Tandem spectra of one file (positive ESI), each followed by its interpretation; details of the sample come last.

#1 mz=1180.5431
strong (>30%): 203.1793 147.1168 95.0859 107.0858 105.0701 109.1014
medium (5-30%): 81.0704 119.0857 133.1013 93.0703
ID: By mass alone: 147.1168 C11H15+, 133.1013 C10H13+, 119.0857 C9H11+, 109.1014 C8H13+, 107.0858 C8H11+, 105.0701 C8H9+, 95.0859 C7H11+, 93.0703 C7H9+, 81.0704 C6H9+. Elutes at 4.5 min.

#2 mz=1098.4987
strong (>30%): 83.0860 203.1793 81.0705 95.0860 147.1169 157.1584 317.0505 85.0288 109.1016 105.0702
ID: By mass alone: 147.1169 C11H15+, 109.1016 C8H13+, 105.0702 C8H9+, 95.0860 C7H11+, 85.0288 C4H5O2+, 83.0860 C6H11+, 81.0705 C6H9+. Elutes at 4.5 min.

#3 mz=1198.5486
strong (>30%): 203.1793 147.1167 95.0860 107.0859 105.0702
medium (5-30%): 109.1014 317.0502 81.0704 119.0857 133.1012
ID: By mass alone: 147.1167 C11H15+, 133.1012 C10H13+, 119.0857 C9H11+, 109.1014 C8H13+, 107.0859 C8H11+, 105.0702 C8H9+, 95.0860 C7H11+, 81.0704 C6H9+. Elutes at 4.5 min.

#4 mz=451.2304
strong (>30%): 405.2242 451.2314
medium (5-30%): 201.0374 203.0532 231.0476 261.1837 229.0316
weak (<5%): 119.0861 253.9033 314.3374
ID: C22H36NaO8+; most likely C22H36O8 as [M+Na]+. No structure assigned. This scan alone may not settle the call. Estimated probability 0.79. Elutes at 4.5 min.
Annotated peaks: m/z 451.2314 precursor | m/z 405.2242 C21H34NaO6+ loss of CH2O2 | m/z 261.1837 C15H26NaO2+ | m/z 231.0476 C7H12NaO7+ | m/z 229.0316 C7H10NaO7+ | m/z 203.0532 C6H12NaO6+ | m/z 201.0374 C6H10NaO6+ | m/z 119.0861 C9H11+

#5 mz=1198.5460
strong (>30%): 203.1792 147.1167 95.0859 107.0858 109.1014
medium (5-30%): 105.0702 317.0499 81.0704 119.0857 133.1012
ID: By mass alone: 147.1167 C11H15+, 133.1012 C10H13+, 119.0857 C9H11+, 109.1014 C8H13+, 107.0858 C8H11+, 105.0702 C8H9+, 95.0859 C7H11+, 81.0704 C6H9+. Elutes at 4.6 min.

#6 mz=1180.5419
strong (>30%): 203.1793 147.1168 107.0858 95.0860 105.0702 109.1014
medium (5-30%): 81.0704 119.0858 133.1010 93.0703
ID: By mass alone: 147.1168 C11H15+, 133.1010 C10H13+, 119.0858 C9H11+, 109.1014 C8H13+, 107.0858 C8H11+, 105.0702 C8H9+, 95.0860 C7H11+, 93.0703 C7H9+, 81.0704 C6H9+. Elutes at 4.5 min.

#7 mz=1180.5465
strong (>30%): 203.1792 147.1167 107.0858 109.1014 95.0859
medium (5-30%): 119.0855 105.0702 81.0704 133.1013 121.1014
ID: By mass alone: 147.1167 C11H15+, 133.1013 C10H13+, 121.1014 C9H13+, 119.0855 C9H11+, 109.1014 C8H13+, 107.0858 C8H11+, 105.0702 C8H9+, 95.0859 C7H11+, 81.0704 C6H9+. Elutes at 4.5 min.

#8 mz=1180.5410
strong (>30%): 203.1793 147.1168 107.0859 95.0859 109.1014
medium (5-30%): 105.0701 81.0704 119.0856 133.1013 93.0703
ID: By mass alone: 147.1168 C11H15+, 133.1013 C10H13+, 119.0856 C9H11+, 109.1014 C8H13+, 107.0859 C8H11+, 105.0701 C8H9+, 95.0859 C7H11+, 93.0703 C7H9+, 81.0704 C6H9+. Elutes at 4.5 min.

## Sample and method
Source: Stachytarpheta cayennensis
Mass spectrometer: Q Exactive
Preparation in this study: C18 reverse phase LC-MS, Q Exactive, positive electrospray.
Sample metadata: material: plant; extract: methanol-water (4:1); method: C18 reverse phase, positive mode, Q Exactive; latitude and longitude as deposited: 21.63 N, 158.04 W
Project: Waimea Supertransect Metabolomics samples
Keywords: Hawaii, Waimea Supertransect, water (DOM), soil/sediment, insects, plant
